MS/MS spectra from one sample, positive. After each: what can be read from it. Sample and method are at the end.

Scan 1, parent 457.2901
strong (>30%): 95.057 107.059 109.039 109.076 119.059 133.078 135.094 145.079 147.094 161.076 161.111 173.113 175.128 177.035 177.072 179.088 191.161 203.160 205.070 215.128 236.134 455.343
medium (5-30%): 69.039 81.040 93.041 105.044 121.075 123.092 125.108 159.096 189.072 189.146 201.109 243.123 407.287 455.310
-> Fragments with one fitting formula: 125.108 C7H13N2+, 123.092 C7H11N2+, 119.059 C7H7N2+, 109.076 C6H9N2+, 109.039 C5H5N2O+. RT 5.8 min.

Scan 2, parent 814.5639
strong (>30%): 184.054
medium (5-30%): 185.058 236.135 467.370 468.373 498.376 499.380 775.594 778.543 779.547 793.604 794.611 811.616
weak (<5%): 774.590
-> Ion formula probably C44H81NO10P+. Another ion of the same compound would help confirm this. Some main peaks are unassigned, so the spectrum may be mixed. RT 5.6 min.

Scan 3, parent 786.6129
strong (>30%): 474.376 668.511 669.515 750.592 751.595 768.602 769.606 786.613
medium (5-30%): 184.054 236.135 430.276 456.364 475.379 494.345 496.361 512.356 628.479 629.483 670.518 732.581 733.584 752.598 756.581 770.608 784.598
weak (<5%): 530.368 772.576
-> Mass differences fit H2O to 768.602, 2 H2O to 750.592, 3 H2O to 732.581. RT 5.9 min.

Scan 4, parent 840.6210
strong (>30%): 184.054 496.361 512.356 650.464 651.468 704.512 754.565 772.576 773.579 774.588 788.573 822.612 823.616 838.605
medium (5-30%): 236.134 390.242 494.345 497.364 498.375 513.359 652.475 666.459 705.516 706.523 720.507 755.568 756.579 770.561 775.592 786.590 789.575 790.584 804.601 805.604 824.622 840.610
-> Mass differences fit 2 H2O to 804.601, 3 H2O to 786.590. RT 5.3 min.

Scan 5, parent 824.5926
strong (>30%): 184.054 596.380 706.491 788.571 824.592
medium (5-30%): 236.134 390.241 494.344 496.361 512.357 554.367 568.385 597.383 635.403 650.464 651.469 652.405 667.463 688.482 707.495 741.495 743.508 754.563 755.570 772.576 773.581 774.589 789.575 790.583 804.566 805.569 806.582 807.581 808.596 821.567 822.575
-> Mass differences fit H2O to 806.582, 2 H2O to 788.571. RT 5.6 min.

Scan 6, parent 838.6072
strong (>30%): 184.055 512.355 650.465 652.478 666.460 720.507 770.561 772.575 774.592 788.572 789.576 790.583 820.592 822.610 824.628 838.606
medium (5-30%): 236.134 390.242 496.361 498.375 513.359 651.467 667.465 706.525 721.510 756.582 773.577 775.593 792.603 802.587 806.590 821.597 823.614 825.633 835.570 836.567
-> Mass differences fit H2O to 820.592, 2 H2O to 802.587, CH2O2 to 792.603, CH2O2 + H2O to 774.592. RT 5.4 min.

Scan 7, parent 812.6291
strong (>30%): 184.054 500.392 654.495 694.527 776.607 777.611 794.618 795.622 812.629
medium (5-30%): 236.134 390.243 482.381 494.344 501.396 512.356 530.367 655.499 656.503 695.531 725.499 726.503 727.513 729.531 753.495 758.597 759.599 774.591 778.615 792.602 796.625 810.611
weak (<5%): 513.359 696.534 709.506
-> Mass differences fit H2O to 794.618, 2 H2O to 776.607, 3 H2O to 758.597. RT 6.0 min.

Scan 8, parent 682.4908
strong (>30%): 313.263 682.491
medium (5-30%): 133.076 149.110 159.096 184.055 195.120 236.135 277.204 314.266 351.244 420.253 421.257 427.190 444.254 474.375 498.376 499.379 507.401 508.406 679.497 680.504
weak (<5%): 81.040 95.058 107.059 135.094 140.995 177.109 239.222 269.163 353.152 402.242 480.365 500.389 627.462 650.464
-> Mass differences fit CH4O to 650.464. Fragments with one fitting formula: 133.076 C8H9N2+. RT 5.9 min.

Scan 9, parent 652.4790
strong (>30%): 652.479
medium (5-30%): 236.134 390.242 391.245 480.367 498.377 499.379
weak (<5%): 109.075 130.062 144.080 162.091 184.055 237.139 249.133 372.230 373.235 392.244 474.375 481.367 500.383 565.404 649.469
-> Fragments with one fitting formula: 144.080 C10H10N+, 109.075 C6H9N2+. RT 5.8 min.

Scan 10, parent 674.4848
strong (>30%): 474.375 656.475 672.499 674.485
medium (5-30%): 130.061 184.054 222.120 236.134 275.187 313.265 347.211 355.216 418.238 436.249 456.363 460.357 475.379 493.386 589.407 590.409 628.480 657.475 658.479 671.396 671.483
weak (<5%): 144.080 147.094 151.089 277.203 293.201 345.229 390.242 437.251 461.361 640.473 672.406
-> Mass differences fit H2O to 656.475, CH2O2 to 628.480. RT 5.6 min.

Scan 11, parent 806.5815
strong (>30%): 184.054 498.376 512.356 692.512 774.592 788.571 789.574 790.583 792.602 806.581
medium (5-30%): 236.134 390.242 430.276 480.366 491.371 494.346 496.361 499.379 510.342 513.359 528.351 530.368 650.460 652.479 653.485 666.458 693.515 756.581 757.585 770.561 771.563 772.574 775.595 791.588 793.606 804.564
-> Mass differences fit H2O to 788.571, 2 H2O to 770.561. RT 5.7 min.

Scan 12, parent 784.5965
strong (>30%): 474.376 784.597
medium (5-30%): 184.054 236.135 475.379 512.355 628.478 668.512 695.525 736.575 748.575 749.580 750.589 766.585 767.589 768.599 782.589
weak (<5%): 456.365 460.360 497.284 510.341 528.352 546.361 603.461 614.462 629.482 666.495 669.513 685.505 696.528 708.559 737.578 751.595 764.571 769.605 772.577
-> Mass differences fit H2O to 766.585, 2 H2O to 748.575. RT 6.1 min.

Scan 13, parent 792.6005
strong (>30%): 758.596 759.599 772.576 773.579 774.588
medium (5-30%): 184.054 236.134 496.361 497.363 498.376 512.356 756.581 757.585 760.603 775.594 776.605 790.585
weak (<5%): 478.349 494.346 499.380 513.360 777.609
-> Mass differences fit H2O to 774.588, 2 H2O to 756.581. RT 6.0 min.

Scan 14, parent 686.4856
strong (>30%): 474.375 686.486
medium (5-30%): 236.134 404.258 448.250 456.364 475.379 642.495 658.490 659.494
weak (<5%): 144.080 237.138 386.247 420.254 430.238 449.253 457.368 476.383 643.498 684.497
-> Mass differences fit CO to 658.490, CO2 to 642.495. RT 5.7 min.

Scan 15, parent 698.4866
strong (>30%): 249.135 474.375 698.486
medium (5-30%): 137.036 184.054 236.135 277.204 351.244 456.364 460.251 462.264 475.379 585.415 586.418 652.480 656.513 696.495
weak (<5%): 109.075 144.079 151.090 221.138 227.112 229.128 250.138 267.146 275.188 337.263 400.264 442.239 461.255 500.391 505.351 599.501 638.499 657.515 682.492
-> Mass differences fit CH2O2 to 652.480. Fragments with one fitting formula: 109.075 C6H9N2+. RT 5.7 min.

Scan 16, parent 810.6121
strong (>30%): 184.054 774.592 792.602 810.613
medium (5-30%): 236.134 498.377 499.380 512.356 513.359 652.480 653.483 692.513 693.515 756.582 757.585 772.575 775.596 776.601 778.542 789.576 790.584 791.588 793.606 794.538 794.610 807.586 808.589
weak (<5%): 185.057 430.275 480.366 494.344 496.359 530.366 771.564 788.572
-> Mass differences fit H2O to 792.602, 2 H2O to 774.592, 3 H2O to 756.582. RT 5.7 min.

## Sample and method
Organism or sample type: Cortinarius caperatus
Instrument: impact HD
Material: mushroom fruiting body tissue
Setting: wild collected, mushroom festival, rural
Extract: methanol
Project: Mount Pisgah Mushrooms 2019 Samples
Repository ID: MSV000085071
